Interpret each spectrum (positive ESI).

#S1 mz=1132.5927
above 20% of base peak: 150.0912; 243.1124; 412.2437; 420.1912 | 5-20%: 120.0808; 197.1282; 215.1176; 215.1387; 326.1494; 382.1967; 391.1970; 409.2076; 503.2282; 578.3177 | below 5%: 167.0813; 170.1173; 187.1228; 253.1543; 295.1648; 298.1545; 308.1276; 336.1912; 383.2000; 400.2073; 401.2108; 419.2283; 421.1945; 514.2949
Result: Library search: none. No confident formula. By mass alone: 150.0912 C9H12NO+, 120.0808 C8H10N+. RT = 12.4 min

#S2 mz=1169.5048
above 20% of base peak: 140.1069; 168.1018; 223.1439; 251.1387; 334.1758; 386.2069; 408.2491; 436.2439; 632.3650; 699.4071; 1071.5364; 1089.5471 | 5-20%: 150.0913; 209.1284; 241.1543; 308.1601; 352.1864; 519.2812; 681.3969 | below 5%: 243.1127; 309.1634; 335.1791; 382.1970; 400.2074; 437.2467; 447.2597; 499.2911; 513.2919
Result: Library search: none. No confident formula. Mass differences fit SO3 to 1089.5471. By mass alone: 150.0913 C9H12NO+, 140.1069 C8H14NO+. RT = 12.5 min

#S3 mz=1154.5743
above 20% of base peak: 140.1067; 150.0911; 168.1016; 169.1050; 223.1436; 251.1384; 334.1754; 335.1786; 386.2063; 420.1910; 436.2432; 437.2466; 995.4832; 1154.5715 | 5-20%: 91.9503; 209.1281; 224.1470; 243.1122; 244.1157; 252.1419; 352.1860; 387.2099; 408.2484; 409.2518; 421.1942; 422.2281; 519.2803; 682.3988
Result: Best ion formula, uncertain: C55H76N15O13+. A better scan would help confirm this. RT = 12.5 min.
Peak assignments: 140.1067 C8H14NO+; 150.0911 C9H12NO+; 168.1016 C9H14NO2+; 209.1281 C11H17N2O2+; 223.1436 C12H19N2O2+; 243.1122 C14H15N2O2+; 251.1384 C13H19N2O3+; 352.1860 C17H26N3O5+; 386.2063 C19H26N6O3+•; 422.2281 C21H32N3O6+; 995.4832 C48H63N14O10+ loss of C7H13NO3; 1154.5715 precursor

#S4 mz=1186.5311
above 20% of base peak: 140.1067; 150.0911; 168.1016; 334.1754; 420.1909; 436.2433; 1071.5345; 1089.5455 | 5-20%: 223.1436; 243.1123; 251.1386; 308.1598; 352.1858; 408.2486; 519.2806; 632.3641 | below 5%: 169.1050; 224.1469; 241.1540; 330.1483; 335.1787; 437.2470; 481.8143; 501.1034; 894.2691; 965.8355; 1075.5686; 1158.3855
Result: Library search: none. No confident formula. By mass alone: 150.0911 C9H12NO+, 140.1067 C8H14NO+. RT = 12.5 min

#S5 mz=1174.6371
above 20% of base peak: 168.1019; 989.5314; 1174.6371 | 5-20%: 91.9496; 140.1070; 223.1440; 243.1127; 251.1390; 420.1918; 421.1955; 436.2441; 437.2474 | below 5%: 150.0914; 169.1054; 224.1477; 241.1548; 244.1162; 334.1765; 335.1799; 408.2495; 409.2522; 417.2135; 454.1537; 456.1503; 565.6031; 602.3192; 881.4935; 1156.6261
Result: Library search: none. No confident formula. By mass alone: 150.0914 C9H12NO+, 140.1070 C8H14NO+. RT = 12.7 min

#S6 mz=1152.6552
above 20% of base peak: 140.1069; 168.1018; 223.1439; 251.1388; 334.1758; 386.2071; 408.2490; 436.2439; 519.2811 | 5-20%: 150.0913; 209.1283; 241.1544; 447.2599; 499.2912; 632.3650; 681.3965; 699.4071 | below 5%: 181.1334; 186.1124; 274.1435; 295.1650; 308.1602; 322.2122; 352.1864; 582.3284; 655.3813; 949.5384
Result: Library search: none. No confident formula. By mass alone: 150.0913 C9H12NO+, 140.1069 C8H14NO+. RT = 12.8 min

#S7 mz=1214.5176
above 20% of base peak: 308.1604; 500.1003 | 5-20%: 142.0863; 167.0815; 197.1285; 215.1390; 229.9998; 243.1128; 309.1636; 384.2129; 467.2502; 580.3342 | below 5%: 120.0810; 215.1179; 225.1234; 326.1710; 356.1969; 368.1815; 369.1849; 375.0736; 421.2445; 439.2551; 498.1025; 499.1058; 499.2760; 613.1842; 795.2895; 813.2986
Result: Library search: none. No confident formula. By mass alone: 167.0815 C8H11N2O2+, 142.0863 C7H12NO2+. RT = 12.8 min

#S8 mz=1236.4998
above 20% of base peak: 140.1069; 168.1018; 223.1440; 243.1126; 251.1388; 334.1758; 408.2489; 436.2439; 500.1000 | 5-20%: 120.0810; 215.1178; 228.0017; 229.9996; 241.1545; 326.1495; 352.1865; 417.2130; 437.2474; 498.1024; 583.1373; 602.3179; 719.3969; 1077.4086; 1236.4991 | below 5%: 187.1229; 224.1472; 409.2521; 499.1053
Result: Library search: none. No confident formula. By mass alone: 140.1069 C8H14NO+, 120.0810 C8H10N+. RT = 12.8 min

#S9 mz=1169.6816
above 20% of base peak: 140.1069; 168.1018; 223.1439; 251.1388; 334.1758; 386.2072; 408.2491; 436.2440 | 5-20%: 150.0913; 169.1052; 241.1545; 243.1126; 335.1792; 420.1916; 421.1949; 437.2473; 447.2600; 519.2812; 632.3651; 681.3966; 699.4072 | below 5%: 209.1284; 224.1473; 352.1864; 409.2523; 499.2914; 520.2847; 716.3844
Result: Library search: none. No confident formula. By mass alone: 150.0913 C9H12NO+, 140.1069 C8H14NO+. RT = 12.8 min

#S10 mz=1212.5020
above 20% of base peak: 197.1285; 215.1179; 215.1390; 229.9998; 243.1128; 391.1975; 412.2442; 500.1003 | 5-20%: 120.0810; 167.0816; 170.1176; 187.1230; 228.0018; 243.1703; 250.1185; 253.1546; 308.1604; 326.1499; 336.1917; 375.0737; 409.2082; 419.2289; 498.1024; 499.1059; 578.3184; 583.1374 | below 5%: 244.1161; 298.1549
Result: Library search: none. No confident formula. By mass alone: 170.1176 C9H16NO2+, 167.0816 C8H11N2O2+, 120.0810 C8H10N+. RT = 13.0 min

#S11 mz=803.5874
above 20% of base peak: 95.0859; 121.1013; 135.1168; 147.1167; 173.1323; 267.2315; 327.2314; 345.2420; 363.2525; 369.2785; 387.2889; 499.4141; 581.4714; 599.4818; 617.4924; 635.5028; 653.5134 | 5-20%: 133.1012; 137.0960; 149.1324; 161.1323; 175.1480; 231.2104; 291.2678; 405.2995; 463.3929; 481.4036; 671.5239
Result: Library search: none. No confident formula. By mass alone: 173.1323 C13H17+, 161.1323 C12H17+, 149.1324 C11H17+, 147.1167 C11H15+, 137.0960 C9H13O+, 135.1168 C10H15+, 133.1012 C10H13+, 121.1013 C9H13+, 95.0859 C7H11+. RT = 13.2 min

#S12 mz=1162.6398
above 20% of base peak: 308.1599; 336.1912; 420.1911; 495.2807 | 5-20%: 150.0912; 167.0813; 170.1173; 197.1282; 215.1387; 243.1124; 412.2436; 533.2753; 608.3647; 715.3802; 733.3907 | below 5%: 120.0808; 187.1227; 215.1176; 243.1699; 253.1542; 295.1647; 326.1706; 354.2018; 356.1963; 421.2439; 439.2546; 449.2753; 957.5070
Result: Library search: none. No confident formula. By mass alone: 170.1173 C9H16NO2+, 167.0813 C8H11N2O2+, 150.0912 C9H12NO+. RT = 13.3 min

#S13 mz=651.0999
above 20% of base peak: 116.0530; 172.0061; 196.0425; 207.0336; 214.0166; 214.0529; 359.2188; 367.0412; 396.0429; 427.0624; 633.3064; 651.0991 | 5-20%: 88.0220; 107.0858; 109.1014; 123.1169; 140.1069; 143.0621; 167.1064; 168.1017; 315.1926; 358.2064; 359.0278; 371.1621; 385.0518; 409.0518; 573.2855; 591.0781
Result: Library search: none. No confident formula. Mass differences fit C2H4O2 to 591.0781. By mass alone: 140.1069 C8H14NO+, 123.1169 C9H15+, 109.1014 C8H13+, 107.0858 C8H11+. RT = 13.4 min

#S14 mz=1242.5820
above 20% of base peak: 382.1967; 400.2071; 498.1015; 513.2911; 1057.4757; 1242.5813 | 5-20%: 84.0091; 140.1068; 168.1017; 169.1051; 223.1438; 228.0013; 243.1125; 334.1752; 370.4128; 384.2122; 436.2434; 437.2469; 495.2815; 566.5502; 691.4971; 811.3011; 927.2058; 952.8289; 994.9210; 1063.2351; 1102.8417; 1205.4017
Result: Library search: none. No confident formula. By mass alone: 140.1068 C8H14NO+. RT = 13.5 min

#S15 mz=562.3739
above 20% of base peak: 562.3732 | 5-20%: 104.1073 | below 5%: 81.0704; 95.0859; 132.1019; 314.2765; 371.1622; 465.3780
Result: [M+H]+ of C32H51NO7; a weak lead is LDGCC 22:6, CCC=CCC=CCC=CCC=CCC=CCC=CCCC(=O)OCC(O)COC(OCC[N+](C)(C)C)C(=O)[O-] or something close to it. RT = 13.8 min.
Peak assignments: 81.0704 C6H9+; 95.0859 C7H11+; 104.1073 C5H14NO+; 132.1019 C6H14NO2+; 562.3732 precursor
Chance of each structure for C32H51NO7 [M+H]+: LDGCC 22:6, CCC=CCC=CCC=CCC=CCC=CCC=CCCC(=O)OCC(O)COC(OCC[N+](C)(C)C)C(=O)[O-], p=66%; CCC=CCC=CCC=CCC=CCC=CCC=CCCC(=O)OC(CO)COC(OCC[N+](C)(C)C)C(=O)[O-] (in silico), p=3%; other, p=31%

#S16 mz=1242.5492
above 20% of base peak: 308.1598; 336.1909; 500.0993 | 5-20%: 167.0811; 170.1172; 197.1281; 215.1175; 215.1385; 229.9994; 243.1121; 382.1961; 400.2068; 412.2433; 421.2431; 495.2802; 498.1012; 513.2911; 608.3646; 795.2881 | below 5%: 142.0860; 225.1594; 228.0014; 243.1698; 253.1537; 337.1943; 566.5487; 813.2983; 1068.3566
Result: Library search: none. No confident formula. By mass alone: 170.1172 C9H16NO2+, 167.0811 C8H11N2O2+. RT = 13.9 min

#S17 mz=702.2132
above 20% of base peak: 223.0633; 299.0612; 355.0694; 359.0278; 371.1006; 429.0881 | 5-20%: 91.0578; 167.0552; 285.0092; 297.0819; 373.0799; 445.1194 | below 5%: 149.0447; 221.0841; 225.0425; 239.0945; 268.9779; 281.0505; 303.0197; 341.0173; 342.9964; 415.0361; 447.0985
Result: Likely siloxane background ion. RT = 13.9 min

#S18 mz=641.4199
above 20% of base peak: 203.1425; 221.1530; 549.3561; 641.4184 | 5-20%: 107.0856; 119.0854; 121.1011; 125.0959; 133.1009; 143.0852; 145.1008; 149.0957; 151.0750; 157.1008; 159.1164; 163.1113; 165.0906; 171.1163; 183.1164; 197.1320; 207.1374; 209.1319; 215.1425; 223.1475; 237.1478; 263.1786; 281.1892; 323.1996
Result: Best ion formula, uncertain: C42H57O5+. This spectrum alone may not be enough to confirm it. RT = 13.9 min.
Peak assignments: 107.0856 C8H11+; 119.0854 C9H11+; 121.1011 C9H13+; 125.0959 C8H13O+; 133.1009 C10H13+; 143.0852 C11H11+; 145.1008 C11H13+; 149.0957 C10H13O+; 151.0750 C9H11O2+; 157.1008 C12H13+; 159.1164 C12H15+; 163.1113 C11H15O+; 165.0906 C10H13O2+; 171.1163 C13H15+; 183.1164 C14H15+; 197.1320 C15H17+; 203.1425 C14H19O+; 207.1374 C13H19O2+; 209.1319 C16H17+; 215.1425 C15H19O+; 221.1530 C14H21O2+; 223.1475 C17H19+; 237.1478 C14H21O3+; 263.1786 C20H23+; 281.1892 C20H25O+; 549.3561 C35H49O5+ loss of C7H8; 641.4184 precursor
Chance of each structure for C42H58O6 [M+H-H2O]+: Fucoxanthin, CC(=O)OC1CC(C)(C)C(=C=CC(C)=CC=CC(C)=CC=CC=C(C)C=CC=C(C)C(=O)CC23OC2(C)CC(O)CC3(C)C)C(C)(O)C1, p=14%; other, p=86%

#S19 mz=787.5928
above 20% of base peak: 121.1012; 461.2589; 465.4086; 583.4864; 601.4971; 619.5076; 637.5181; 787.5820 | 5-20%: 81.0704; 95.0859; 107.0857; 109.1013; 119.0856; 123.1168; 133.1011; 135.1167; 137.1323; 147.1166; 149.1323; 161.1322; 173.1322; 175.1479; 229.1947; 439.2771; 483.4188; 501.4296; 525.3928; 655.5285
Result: Best ion formula, uncertain: C44H83O11+. Much of the strong signal is not assigned to this ion. RT = 14.1 min

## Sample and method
Organism: Cyanobacteria
Mass spectrometer: Q Exactive
Preparation in this study: Crude extract, SPE fractions and purified compound analysed by UHR-MS/MS on a Q Exactive at 140k resolution.
Sample: extract: crude extract; method: Q Exactive, 140k resolution
Data set: MS/MS screening of Rivulariapeptolide Extracts
Tags: Natural Products, Rivulariapeptolide, MS/MS
Accession: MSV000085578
